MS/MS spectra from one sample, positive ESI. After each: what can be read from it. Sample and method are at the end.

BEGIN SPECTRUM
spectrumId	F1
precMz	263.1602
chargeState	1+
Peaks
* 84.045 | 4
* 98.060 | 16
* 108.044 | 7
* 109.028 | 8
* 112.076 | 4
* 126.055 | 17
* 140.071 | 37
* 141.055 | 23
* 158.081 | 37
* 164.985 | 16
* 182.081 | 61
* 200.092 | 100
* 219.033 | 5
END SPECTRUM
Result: Tentative composition C11H23N2O5+. Confidence 0.82. Retention time: 0.5 min.
Fragment ions: 84.045 C4H6NO+; 98.060 C5H8NO+; 108.044 C6H6NO+; 109.028 C6H5O2+; 112.076 C6H10NO+; 126.055 C6H8NO2+; 140.071 C7H10NO2+; 141.055 C7H9O3+; 158.081 C7H12NO3+; 182.081 C9H12NO3+ loss of C2H11NO2; 200.092 C9H14NO4+ loss of C2H9NO

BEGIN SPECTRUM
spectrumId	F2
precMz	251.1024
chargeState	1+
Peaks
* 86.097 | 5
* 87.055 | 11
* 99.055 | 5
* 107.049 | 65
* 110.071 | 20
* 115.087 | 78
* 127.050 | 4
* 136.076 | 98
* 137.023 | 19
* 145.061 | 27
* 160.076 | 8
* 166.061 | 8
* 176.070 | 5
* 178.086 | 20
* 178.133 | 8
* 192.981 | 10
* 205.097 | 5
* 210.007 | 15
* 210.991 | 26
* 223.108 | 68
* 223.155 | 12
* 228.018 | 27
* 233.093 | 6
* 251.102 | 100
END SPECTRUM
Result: C12H15N2O4+; most likely C12H14N2O4 as [M+H]+. No structure assigned. Likely class: Carboxylic acids and derivatives. Confidence 0.83. Retention time: 0.6 min.
Ranked candidates: Cyclo-(D-seryl-tyrosyl), O=C1NC(Cc2ccc(O)cc2)C(=O)NC1CO as [M+H]+, p=46%; Ser-Tyr, NC(CO)C(=O)NC(Cc1ccc(O)cc1)C(=O)O as [M+H-H2O]+, p=5%; not listed, p=49%
Fragment ions: 87.055 C3H7N2O+; 99.055 C4H7N2O+; 107.049 C7H7O+; 115.087 C5H11N2O+; 127.050 C5H7N2O2+; 136.076 C8H10NO+; 137.023 C7H5O3+; 145.061 C5H9N2O3+; 160.076 C10H10NO+ loss of C2H5NO3; 176.070 C10H10NO2+ loss of C2H5NO2; 178.086 C10H12NO2+ loss of C2H3NO2; 205.097 C11H13N2O2+ loss of CH2O2; 223.108 C11H15N2O3+ loss of CO; 233.093 C12H13N2O3+ loss of H2O; 251.102 C12H15N2O4+ (precursor)

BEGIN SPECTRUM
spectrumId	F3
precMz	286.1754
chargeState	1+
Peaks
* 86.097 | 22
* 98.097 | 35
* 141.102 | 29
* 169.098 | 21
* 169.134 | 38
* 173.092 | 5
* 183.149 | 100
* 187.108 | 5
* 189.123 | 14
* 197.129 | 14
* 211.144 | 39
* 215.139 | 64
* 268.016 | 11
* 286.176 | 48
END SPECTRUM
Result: Tentative composition C13H24N3O4+. Confidence 0.51. Retention time: 0.6 min.
Fragment ions: 86.097 C5H12N+; 98.097 C6H12N+; 141.102 C7H13N2O+; 169.098 C8H13N2O2+; 169.134 C9H17N2O+; 173.092 C7H13N2O3+; 183.149 C10H19N2O+; 187.108 C8H15N2O3+ loss of C5H9NO; 189.123 C8H17N2O3+ loss of C5H7NO; 197.129 C10H17N2O2+ loss of C3H7NO2; 211.144 C11H19N2O2+ loss of C2H5NO2; 215.139 C10H19N2O3+ loss of C3H5NO; 286.176 C13H24N3O4+ (precursor)

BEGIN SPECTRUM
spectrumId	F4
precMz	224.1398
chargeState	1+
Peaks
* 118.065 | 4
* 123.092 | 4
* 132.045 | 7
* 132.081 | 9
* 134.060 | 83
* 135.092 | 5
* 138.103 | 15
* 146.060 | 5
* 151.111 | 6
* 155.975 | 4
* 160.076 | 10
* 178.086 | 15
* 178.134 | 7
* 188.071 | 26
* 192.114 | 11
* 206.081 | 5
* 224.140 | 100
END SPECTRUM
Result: Tentative composition C11H18N3O2+. Confidence 0.63. Retention time: 0.6 min.
Fragment ions: 118.065 C8H8N+; 123.092 C7H11N2+; 132.045 C8H6NO+ loss of C3H12N2O; 132.081 C9H10N+ loss of C2H8N2O2; 134.060 C8H8NO+ loss of C3H10N2O; 135.092 C8H11N2+ loss of C3H7NO2; 138.103 C7H12N3+ loss of C4H6O2; 146.060 C9H8NO+ loss of C2H10N2O; 160.076 C10H10NO+ loss of CH8N2O; 178.086 C10H12NO2+ loss of CH6N2; 178.134 C10H16N3+ loss of CH2O2; 192.114 C10H14N3O+ loss of CH4O; 224.140 C11H18N3O2+ (precursor)

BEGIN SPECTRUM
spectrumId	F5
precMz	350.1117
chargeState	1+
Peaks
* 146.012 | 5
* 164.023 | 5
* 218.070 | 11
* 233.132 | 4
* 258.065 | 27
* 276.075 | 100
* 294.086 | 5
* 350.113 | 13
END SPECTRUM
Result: Mass differences fit C5H8O4 to 218.070. No formula scored well. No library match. Retention time: 0.6 min.

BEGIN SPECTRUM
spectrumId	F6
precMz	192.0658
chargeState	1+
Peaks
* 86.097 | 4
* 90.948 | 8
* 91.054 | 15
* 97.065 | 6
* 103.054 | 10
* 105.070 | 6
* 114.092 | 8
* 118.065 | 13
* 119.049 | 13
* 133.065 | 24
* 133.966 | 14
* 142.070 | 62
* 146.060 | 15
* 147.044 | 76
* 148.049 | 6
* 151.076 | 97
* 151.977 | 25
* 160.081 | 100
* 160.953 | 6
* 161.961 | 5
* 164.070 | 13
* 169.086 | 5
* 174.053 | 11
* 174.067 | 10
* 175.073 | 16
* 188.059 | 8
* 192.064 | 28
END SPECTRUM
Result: Ion formula C10H10NO3+; adduct and structure open. Some main peaks are unassigned, so the spectrum may be mixed. Retention time: 0.7 min.

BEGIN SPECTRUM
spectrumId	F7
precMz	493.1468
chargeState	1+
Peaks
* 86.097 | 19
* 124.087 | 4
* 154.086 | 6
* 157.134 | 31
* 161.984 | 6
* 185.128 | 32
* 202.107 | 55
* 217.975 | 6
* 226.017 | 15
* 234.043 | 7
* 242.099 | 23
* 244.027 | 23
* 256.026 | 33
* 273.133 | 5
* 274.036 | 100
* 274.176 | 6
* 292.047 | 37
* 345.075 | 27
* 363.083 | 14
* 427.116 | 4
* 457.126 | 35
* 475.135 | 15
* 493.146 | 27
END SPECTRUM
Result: Mass differences fit H2O to 475.135, 2 H2O to 457.126. By mass alone: 157.134 C8H17N2O+, 86.097 C5H12N+. Often a marker: 86.097 (leucine or isoleucine immonium); isomers are possible. No formula scored well. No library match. Retention time: 0.7 min.

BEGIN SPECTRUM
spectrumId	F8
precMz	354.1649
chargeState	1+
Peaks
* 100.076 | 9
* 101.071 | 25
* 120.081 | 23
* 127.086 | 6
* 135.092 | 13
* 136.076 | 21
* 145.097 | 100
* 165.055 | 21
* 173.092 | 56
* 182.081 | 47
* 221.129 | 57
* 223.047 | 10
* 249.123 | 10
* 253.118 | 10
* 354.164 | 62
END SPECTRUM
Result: By mass alone: 173.092 C7H13N2O3+, 145.097 C6H13N2O2+, 120.081 C8H10N+, 101.071 C4H9N2O+. Often a marker: 120.081 (phenylalanine immonium); isomers are possible. Tentative formulas, best first: C16H24N3O6+ (score 0.37, explains 98%). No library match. Retention time: 0.7 min.

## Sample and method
Source: Amycolatopsis
MS platform: Q-Exactive
Study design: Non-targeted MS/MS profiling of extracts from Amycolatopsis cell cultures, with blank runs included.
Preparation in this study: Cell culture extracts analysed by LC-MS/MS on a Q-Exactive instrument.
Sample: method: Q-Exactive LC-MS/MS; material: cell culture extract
Dataset: Amycolatopsis Extracts
